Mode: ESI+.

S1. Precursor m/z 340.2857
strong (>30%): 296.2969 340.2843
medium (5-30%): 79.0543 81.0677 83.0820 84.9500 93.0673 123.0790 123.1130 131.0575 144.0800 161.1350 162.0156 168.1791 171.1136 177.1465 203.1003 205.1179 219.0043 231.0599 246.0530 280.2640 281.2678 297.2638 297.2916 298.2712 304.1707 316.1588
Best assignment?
Ion formula probably C20H38NO3+. This scan alone may not settle the call. Observed at 6.5 min.

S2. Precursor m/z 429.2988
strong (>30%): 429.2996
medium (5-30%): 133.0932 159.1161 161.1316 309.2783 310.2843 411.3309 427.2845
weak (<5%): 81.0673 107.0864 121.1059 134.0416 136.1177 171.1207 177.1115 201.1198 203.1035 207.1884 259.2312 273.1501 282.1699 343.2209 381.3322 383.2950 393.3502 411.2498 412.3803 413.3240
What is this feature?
Ion formula probably C27H41O4+. Observed at 6.4 min.

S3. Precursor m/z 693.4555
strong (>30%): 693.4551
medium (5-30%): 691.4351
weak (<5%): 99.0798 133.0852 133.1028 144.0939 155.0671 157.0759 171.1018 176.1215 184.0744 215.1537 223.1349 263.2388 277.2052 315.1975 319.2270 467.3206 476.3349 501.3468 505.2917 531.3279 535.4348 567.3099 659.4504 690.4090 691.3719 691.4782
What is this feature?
Fragments with one fitting formula: 171.1018 C9H15O3+, 157.0759 C10H9N2+. Observed at 6.4 min.

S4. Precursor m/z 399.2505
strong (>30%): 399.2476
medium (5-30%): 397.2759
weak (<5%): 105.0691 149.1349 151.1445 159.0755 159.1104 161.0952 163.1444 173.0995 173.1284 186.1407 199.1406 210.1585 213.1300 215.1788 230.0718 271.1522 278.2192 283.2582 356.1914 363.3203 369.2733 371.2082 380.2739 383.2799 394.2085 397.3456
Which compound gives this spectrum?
Fragments with one fitting formula: 173.1284 C8H17N2O2+, 159.0755 C6H11N2O3+, 105.0691 C8H9+. Observed at 6.3 min.

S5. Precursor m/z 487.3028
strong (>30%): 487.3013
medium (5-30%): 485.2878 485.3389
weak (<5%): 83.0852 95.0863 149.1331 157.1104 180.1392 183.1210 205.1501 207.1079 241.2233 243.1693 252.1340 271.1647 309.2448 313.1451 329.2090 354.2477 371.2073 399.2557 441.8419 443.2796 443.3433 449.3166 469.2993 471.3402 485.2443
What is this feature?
Ion formula probably C27H44NaO6+. Observed at 6.3 min.

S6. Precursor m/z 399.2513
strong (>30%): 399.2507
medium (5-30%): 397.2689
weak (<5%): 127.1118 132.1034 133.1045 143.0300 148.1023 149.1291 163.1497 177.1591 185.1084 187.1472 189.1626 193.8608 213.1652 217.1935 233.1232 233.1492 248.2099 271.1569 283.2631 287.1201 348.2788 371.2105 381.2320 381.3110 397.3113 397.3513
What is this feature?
Fragments with one fitting formula: 127.1118 C8H15O+. Observed at 6.3 min.

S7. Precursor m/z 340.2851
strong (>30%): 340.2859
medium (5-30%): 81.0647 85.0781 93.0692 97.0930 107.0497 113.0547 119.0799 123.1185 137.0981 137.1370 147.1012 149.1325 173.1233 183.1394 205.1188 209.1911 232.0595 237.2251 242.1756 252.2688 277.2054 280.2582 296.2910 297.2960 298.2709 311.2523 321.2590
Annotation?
Ion formula probably C20H38NO3+. Observed at 6.5 min.

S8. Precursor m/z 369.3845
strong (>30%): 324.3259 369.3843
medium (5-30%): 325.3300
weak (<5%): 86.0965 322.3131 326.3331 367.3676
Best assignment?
Likely Stearamidopropyl dimethylamine, CCCCCCCCCCCCCCCCCC(=O)NCCCN(C)C or a close isomer (C23H48N2O, [M+H]+). Likely class: Fatty Acyls. Observed at 6.4 min.
Peaks: 369.3843 C23H49N2O+ (precursor); 324.3259 C21H42NO+ (loss of C2H7N)
Candidates for C23H48N2O [M+H]+, with the chance of each: Stearamidopropyl dimethylamine, CCCCCCCCCCCCCCCCCC(=O)NCCCN(C)C, p=79%; none of these, p=21%

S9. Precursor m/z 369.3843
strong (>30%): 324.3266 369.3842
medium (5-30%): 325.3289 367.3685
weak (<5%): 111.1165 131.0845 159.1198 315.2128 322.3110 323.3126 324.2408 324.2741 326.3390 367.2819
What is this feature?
Likely Stearamidopropyl dimethylamine, CCCCCCCCCCCCCCCCCC(=O)NCCCN(C)C or a close isomer (C23H48N2O, [M+H]+). Likely class: Fatty Acyls. Observed at 6.4 min.
Peaks: 369.3842 C23H49N2O+ (precursor); 324.3266 C21H42NO+ (loss of C2H7N)
Candidates for C23H48N2O [M+H]+, with the chance of each: Stearamidopropyl dimethylamine, CCCCCCCCCCCCCCCCCC(=O)NCCCN(C)C, p=80%; none of these, p=20%

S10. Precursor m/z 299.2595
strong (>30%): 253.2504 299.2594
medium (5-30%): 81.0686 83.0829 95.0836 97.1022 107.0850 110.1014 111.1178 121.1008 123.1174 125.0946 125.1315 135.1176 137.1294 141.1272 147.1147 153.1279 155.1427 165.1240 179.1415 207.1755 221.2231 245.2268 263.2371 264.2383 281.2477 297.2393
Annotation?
Precursor loses H2O to 281.2477, 2 H2O to 263.2371, 3 H2O to 245.2268. Fragments with one fitting formula: 155.1427 C10H19O+, 141.1272 C9H17O+. Observed at 6.5 min.

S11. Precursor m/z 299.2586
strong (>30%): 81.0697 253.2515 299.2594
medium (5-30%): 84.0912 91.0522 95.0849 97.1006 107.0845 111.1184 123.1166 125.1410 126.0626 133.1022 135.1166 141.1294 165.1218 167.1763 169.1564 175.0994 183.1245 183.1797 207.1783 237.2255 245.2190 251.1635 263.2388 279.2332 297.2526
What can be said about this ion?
Ranked ion formulas (unconfirmed): C18H35O3+, score 0.56. If C18H35O3+: main product ions: 253.2515 C17H33O+, 135.1166 C10H15+, 123.1166 C9H15+, 107.0845 C8H11+, 97.1006 C7H13+, 95.0849 C7H11+, 81.0697 C6H9+. Observed at 6.5 min.

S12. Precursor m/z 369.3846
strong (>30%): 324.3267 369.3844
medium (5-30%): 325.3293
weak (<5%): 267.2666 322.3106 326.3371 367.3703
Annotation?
Likely Stearamidopropyl dimethylamine, CCCCCCCCCCCCCCCCCC(=O)NCCCN(C)C or a close isomer (C23H48N2O, [M+H]+). Likely class: Fatty Acyls. Observed at 6.4 min.
Peaks: 369.3844 C23H49N2O+ (precursor); 324.3267 C21H42NO+ (loss of C2H7N)
Candidates for C23H48N2O [M+H]+, with the chance of each: Stearamidopropyl dimethylamine, CCCCCCCCCCCCCCCCCC(=O)NCCCN(C)C, p=80%; none of these, p=20%

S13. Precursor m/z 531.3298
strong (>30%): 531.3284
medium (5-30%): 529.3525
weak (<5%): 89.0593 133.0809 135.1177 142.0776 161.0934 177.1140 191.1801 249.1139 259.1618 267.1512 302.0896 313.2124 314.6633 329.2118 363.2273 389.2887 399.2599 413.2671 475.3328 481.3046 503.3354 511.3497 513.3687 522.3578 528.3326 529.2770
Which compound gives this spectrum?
Precursor loses CO to 503.3354. Fragments with one fitting formula: 89.0593 C4H9O2+. Observed at 6.3 min.

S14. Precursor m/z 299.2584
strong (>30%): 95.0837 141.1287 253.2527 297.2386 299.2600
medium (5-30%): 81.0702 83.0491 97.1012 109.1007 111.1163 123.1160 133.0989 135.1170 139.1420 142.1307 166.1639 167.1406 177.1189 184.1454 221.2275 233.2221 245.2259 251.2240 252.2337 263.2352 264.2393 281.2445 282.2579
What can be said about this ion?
Precursor loses CH2O2 to 253.2527, 3 H2O to 245.2259. Fragments with one fitting formula: 123.1160 C9H15+, 111.1163 C8H15+, 109.1007 C8H13+, 97.1012 C7H13+, 83.0491 C5H7O+, 81.0702 C6H9+. Observed at 6.5 min.

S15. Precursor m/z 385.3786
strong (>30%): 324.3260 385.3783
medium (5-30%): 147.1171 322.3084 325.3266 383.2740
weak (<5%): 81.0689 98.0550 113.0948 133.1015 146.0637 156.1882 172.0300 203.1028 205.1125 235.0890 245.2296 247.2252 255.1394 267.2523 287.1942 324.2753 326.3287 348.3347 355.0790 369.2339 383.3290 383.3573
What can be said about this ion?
Fragments with one fitting formula: 147.1171 C11H15+. Ranked ion formulas (unconfirmed): C23H49N2O2+, score 0.34. Observed at 6.4 min.

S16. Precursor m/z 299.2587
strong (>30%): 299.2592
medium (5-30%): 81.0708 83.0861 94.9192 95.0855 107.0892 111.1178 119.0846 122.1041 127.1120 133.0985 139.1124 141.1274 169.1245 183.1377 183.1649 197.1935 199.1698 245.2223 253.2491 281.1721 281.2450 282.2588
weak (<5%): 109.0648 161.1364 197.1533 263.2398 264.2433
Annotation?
Ion formula probably C18H35O3+. Observed at 6.4 min.

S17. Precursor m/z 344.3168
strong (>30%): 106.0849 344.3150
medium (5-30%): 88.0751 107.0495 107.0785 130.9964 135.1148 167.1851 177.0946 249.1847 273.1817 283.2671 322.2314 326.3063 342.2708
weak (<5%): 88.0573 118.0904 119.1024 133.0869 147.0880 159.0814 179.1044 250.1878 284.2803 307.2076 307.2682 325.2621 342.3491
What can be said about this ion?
Likely formula C20H41NO3 ([M+H]+, ion C20H42NO3+). Observed at 6.4 min.

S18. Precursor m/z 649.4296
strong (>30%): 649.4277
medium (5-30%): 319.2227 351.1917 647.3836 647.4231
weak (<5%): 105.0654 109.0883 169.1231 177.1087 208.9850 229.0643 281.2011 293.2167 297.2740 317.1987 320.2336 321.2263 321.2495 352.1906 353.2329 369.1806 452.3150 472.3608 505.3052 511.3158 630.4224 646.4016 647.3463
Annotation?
Fragments with one fitting formula: 105.0654 C3H9N2O2+. Observed at 6.3 min.

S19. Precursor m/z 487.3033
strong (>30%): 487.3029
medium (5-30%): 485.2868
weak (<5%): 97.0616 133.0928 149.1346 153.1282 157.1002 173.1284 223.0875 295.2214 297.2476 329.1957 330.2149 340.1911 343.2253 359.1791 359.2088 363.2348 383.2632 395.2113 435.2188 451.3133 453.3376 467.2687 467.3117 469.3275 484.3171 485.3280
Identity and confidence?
Ion formula probably C27H44NaO6+. Observed at 6.3 min.
